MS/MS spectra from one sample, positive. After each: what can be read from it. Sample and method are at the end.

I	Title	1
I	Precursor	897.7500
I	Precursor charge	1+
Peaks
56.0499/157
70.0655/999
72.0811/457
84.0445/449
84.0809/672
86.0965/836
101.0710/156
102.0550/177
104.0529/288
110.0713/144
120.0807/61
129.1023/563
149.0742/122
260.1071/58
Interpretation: Small ions: 129.1023 C6H13N2O+, 120.0807 C8H10N+, 110.0713 C5H8N3+, 102.0550 C4H8NO2+, 101.0710 C4H9N2O+, 86.0965 C5H12N+, 84.0809 C5H10N+, 84.0445 C4H6NO+, 72.0811 C4H10N+, 70.0655 C4H8N+, 56.0499 C3H6N+. Possible markers: 86.0965 (leucine or isoleucine immonium), 84.0809 (lysine or pipecolate immonium), 84.0445 (glutamate or glutamine fragment). tR 3.8 min.

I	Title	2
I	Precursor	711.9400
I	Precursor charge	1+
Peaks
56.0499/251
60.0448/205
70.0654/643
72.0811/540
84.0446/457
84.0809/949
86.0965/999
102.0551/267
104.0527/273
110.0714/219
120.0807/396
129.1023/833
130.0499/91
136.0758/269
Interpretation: Small ions: 136.0758 C8H10NO+, 130.0499 C5H8NO3+, 129.1023 C6H13N2O+, 120.0807 C8H10N+, 110.0714 C5H8N3+, 102.0551 C4H8NO2+, 86.0965 C5H12N+, 84.0809 C5H10N+, 84.0446 C4H6NO+, 72.0811 C4H10N+, 70.0654 C4H8N+, 60.0448 C2H6NO+, 56.0499 C3H6N+. Possible markers: 136.0758 (tyrosine immonium), 120.0807 (phenylalanine immonium), 110.0714 (histidine immonium). tR 3.8 min.

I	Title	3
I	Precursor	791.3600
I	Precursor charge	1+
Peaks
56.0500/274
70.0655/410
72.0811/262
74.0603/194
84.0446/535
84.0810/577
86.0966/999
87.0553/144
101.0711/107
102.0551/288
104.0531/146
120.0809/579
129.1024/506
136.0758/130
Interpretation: Small ions: 136.0758 C8H10NO+, 129.1024 C6H13N2O+, 120.0809 C8H10N+, 102.0551 C4H8NO2+, 101.0711 C4H9N2O+, 87.0553 C3H7N2O+, 86.0966 C5H12N+, 84.0810 C5H10N+, 84.0446 C4H6NO+, 74.0603 C3H8NO+, 72.0811 C4H10N+, 70.0655 C4H8N+, 56.0500 C3H6N+. Possible markers: 120.0809 (phenylalanine immonium), 86.0966 (leucine or isoleucine immonium), 84.0810 (lysine or pipecolate immonium). tR 4.1 min.

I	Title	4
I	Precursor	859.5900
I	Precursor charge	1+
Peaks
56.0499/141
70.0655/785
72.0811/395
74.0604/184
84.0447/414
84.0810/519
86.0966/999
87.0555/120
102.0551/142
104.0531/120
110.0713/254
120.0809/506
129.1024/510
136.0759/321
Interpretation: Small ions: 136.0759 C8H10NO+, 129.1024 C6H13N2O+, 120.0809 C8H10N+, 110.0713 C5H8N3+, 102.0551 C4H8NO2+, 87.0555 C3H7N2O+, 86.0966 C5H12N+, 84.0810 C5H10N+, 84.0447 C4H6NO+, 74.0604 C3H8NO+, 72.0811 C4H10N+, 70.0655 C4H8N+, 56.0499 C3H6N+. Possible markers: 136.0759 (tyrosine immonium), 120.0809 (phenylalanine immonium), 110.0713 (histidine immonium). tR 4.4 min.

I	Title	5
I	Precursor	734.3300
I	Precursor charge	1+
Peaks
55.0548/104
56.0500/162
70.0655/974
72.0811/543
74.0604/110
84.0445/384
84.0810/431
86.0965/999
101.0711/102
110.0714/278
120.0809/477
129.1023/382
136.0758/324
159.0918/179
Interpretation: Ranked ion formulas (unconfirmed): C27H52N5O18+ (100% of fragment height). Small ions: 159.0918 C10H11N2+, 136.0758 C8H10NO+, 129.1023 C6H13N2O+, 120.0809 C8H10N+, 110.0714 C5H8N3+, 101.0711 C4H9N2O+, 86.0965 C5H12N+, 84.0810 C5H10N+, 84.0445 C4H6NO+, 74.0604 C3H8NO+, 72.0811 C4H10N+, 70.0655 C4H8N+, 56.0500 C3H6N+, 55.0548 C4H7+. Possible markers: 159.0918 (tryptophan immonium), 136.0758 (tyrosine immonium), 120.0809 (phenylalanine immonium). tR 4.6 min.

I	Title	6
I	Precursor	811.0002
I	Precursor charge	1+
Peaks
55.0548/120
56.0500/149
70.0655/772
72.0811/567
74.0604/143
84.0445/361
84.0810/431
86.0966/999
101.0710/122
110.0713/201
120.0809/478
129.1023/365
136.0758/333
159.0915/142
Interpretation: Small ions: 159.0915 C10H11N2+, 136.0758 C8H10NO+, 129.1023 C6H13N2O+, 120.0809 C8H10N+, 110.0713 C5H8N3+, 101.0710 C4H9N2O+, 86.0966 C5H12N+, 84.0810 C5H10N+, 84.0445 C4H6NO+, 74.0604 C3H8NO+, 72.0811 C4H10N+, 70.0655 C4H8N+, 56.0500 C3H6N+, 55.0548 C4H7+. Possible markers: 136.0758 (tyrosine immonium), 120.0809 (phenylalanine immonium), 110.0713 (histidine immonium). tR 4.8 min.

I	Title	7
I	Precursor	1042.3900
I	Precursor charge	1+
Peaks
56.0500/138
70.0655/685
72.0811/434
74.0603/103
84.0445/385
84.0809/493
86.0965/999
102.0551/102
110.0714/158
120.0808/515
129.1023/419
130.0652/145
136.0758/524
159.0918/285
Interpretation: Small ions: 159.0918 C10H11N2+, 136.0758 C8H10NO+, 130.0652 C9H8N+, 129.1023 C6H13N2O+, 120.0808 C8H10N+, 110.0714 C5H8N3+, 102.0551 C4H8NO2+, 86.0965 C5H12N+, 84.0809 C5H10N+, 84.0445 C4H6NO+, 74.0603 C3H8NO+, 72.0811 C4H10N+, 70.0655 C4H8N+, 56.0500 C3H6N+. Possible markers: 159.0918 (tryptophan immonium), 136.0758 (tyrosine immonium), 120.0808 (phenylalanine immonium). tR 4.8 min.

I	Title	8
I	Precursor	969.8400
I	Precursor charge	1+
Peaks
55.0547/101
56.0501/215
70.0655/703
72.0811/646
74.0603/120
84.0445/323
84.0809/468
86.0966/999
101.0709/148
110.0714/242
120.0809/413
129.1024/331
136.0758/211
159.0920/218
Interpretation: Small ions: 159.0920 C10H11N2+, 136.0758 C8H10NO+, 129.1024 C6H13N2O+, 120.0809 C8H10N+, 110.0714 C5H8N3+, 101.0709 C4H9N2O+, 86.0966 C5H12N+, 84.0809 C5H10N+, 84.0445 C4H6NO+, 74.0603 C3H8NO+, 72.0811 C4H10N+, 70.0655 C4H8N+, 56.0501 C3H6N+, 55.0547 C4H7+. Possible markers: 159.0920 (tryptophan immonium), 136.0758 (tyrosine immonium), 120.0809 (phenylalanine immonium). tR 4.8 min.

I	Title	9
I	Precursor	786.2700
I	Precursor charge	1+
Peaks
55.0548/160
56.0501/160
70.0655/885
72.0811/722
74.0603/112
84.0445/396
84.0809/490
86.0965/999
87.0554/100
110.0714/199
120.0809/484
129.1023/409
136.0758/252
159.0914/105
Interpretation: Small ions: 159.0914 C10H11N2+, 136.0758 C8H10NO+, 129.1023 C6H13N2O+, 120.0809 C8H10N+, 110.0714 C5H8N3+, 87.0554 C3H7N2O+, 86.0965 C5H12N+, 84.0809 C5H10N+, 84.0445 C4H6NO+, 74.0603 C3H8NO+, 72.0811 C4H10N+, 70.0655 C4H8N+, 56.0501 C3H6N+, 55.0548 C4H7+. Possible markers: 136.0758 (tyrosine immonium), 120.0809 (phenylalanine immonium), 110.0714 (histidine immonium). tR 4.8 min.

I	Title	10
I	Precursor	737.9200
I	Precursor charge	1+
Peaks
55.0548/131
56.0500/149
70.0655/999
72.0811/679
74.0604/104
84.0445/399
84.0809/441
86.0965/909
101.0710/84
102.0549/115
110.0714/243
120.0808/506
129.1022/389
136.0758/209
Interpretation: Small ions: 136.0758 C8H10NO+, 129.1022 C6H13N2O+, 120.0808 C8H10N+, 110.0714 C5H8N3+, 102.0549 C4H8NO2+, 101.0710 C4H9N2O+, 86.0965 C5H12N+, 84.0809 C5H10N+, 84.0445 C4H6NO+, 74.0604 C3H8NO+, 72.0811 C4H10N+, 70.0655 C4H8N+, 56.0500 C3H6N+, 55.0548 C4H7+. Possible markers: 136.0758 (tyrosine immonium), 120.0808 (phenylalanine immonium), 110.0714 (histidine immonium). tR 4.8 min.

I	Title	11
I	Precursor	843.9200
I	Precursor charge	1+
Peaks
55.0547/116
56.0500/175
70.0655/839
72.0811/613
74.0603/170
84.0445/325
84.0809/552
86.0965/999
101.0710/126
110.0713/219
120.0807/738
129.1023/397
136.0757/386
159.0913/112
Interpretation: Small ions: 159.0913 C10H11N2+, 136.0757 C8H10NO+, 129.1023 C6H13N2O+, 120.0807 C8H10N+, 110.0713 C5H8N3+, 101.0710 C4H9N2O+, 86.0965 C5H12N+, 84.0809 C5H10N+, 84.0445 C4H6NO+, 74.0603 C3H8NO+, 72.0811 C4H10N+, 70.0655 C4H8N+, 56.0500 C3H6N+, 55.0547 C4H7+. Possible markers: 136.0757 (tyrosine immonium), 120.0807 (phenylalanine immonium), 110.0713 (histidine immonium). tR 5.0 min.

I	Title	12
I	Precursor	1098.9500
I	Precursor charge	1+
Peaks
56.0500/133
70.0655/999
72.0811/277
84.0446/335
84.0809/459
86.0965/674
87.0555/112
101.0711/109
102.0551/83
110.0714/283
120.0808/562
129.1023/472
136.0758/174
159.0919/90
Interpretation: Small ions: 159.0919 C10H11N2+, 136.0758 C8H10NO+, 129.1023 C6H13N2O+, 120.0808 C8H10N+, 110.0714 C5H8N3+, 102.0551 C4H8NO2+, 101.0711 C4H9N2O+, 87.0555 C3H7N2O+, 86.0965 C5H12N+, 84.0809 C5H10N+, 84.0446 C4H6NO+, 72.0811 C4H10N+, 70.0655 C4H8N+, 56.0500 C3H6N+. Possible markers: 136.0758 (tyrosine immonium), 120.0808 (phenylalanine immonium), 110.0714 (histidine immonium). tR 5.1 min.

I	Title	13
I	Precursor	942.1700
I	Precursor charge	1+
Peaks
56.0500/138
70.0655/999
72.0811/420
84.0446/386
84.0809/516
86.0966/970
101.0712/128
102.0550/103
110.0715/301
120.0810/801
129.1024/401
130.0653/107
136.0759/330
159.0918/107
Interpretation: Small ions: 159.0918 C10H11N2+, 136.0759 C8H10NO+, 130.0653 C9H8N+, 129.1024 C6H13N2O+, 120.0810 C8H10N+, 110.0715 C5H8N3+, 102.0550 C4H8NO2+, 101.0712 C4H9N2O+, 86.0966 C5H12N+, 84.0809 C5H10N+, 84.0446 C4H6NO+, 72.0811 C4H10N+, 70.0655 C4H8N+, 56.0500 C3H6N+. Possible markers: 136.0759 (tyrosine immonium), 120.0810 (phenylalanine immonium), 110.0715 (histidine immonium). tR 5.2 min.

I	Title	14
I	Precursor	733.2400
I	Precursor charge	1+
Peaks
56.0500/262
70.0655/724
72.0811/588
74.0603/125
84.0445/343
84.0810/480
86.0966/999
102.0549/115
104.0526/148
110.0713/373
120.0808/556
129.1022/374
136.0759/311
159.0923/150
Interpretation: Ranked ion formulas (unconfirmed): C41H37N2O11+ (90% of fragment height). Small ions: 159.0923 C10H11N2+, 136.0759 C8H10NO+, 120.0808 C8H10N+, 110.0713 C5H8N3+, 102.0549 C4H8NO2+, 86.0966 C5H12N+, 84.0810 C5H10N+, 84.0445 C4H6NO+, 74.0603 C3H8NO+, 72.0811 C4H10N+, 70.0655 C4H8N+, 56.0500 C3H6N+. Possible markers: 159.0923 (tryptophan immonium), 136.0759 (tyrosine immonium), 120.0808 (phenylalanine immonium). tR 5.2 min.

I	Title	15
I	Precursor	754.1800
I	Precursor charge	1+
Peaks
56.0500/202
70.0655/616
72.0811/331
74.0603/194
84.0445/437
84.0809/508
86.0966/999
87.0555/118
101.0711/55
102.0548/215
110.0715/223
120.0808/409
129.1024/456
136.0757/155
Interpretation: Small ions: 136.0757 C8H10NO+, 129.1024 C6H13N2O+, 120.0808 C8H10N+, 110.0715 C5H8N3+, 102.0548 C4H8NO2+, 101.0711 C4H9N2O+, 87.0555 C3H7N2O+, 86.0966 C5H12N+, 84.0809 C5H10N+, 84.0445 C4H6NO+, 74.0603 C3H8NO+, 72.0811 C4H10N+, 70.0655 C4H8N+, 56.0500 C3H6N+. Possible markers: 136.0757 (tyrosine immonium), 120.0808 (phenylalanine immonium), 110.0715 (histidine immonium). tR 5.3 min.

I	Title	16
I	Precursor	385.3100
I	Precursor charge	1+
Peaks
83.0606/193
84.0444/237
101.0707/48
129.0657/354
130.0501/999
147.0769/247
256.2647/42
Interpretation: Ion formula probably C26H41O2+. Possibly formed in the source. Some main peaks are unassigned, so the spectrum may be mixed. tR 6.6 min.

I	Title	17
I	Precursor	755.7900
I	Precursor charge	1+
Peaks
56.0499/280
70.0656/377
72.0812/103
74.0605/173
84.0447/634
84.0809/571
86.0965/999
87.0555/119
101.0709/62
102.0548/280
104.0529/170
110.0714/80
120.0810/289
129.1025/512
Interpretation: Small ions: 129.1025 C6H13N2O+, 120.0810 C8H10N+, 110.0714 C5H8N3+, 102.0548 C4H8NO2+, 101.0709 C4H9N2O+, 87.0555 C3H7N2O+, 86.0965 C5H12N+, 84.0809 C5H10N+, 84.0447 C4H6NO+, 74.0605 C3H8NO+, 72.0812 C4H10N+, 70.0656 C4H8N+, 56.0499 C3H6N+. Possible markers: 120.0810 (phenylalanine immonium), 86.0965 (leucine or isoleucine immonium), 84.0809 (lysine or pipecolate immonium). tR 12.0 min.

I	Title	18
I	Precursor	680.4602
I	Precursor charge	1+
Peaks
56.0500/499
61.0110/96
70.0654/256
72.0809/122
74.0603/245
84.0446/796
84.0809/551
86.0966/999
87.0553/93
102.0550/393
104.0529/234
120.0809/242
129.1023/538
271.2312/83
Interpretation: Small ions: 129.1023 C6H13N2O+, 120.0809 C8H10N+, 102.0550 C4H8NO2+, 87.0553 C3H7N2O+, 86.0966 C5H12N+, 84.0809 C5H10N+, 84.0446 C4H6NO+, 74.0603 C3H8NO+, 72.0809 C4H10N+, 70.0654 C4H8N+, 56.0500 C3H6N+. Possible markers: 120.0809 (phenylalanine immonium), 86.0966 (leucine or isoleucine immonium), 84.0809 (lysine or pipecolate immonium). tR 12.0 min.

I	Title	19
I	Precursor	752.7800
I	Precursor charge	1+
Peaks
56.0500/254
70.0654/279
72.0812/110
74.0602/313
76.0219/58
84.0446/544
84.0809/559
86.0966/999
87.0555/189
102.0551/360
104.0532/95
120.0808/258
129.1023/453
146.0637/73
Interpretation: Small ions: 129.1023 C6H13N2O+, 120.0808 C8H10N+, 102.0551 C4H8NO2+, 87.0555 C3H7N2O+, 86.0966 C5H12N+, 84.0809 C5H10N+, 84.0446 C4H6NO+, 74.0602 C3H8NO+, 72.0812 C4H10N+, 70.0654 C4H8N+, 56.0500 C3H6N+. Possible markers: 120.0808 (phenylalanine immonium), 86.0966 (leucine or isoleucine immonium), 84.0809 (lysine or pipecolate immonium). tR 12.1 min.

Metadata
Organism: Mus musculus
MS platform: Q Exactive
Sample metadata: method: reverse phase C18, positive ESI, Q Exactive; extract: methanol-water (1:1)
Project: ABX 3D Mouse Plates 1-16
Keywords: 3DMouse
Repository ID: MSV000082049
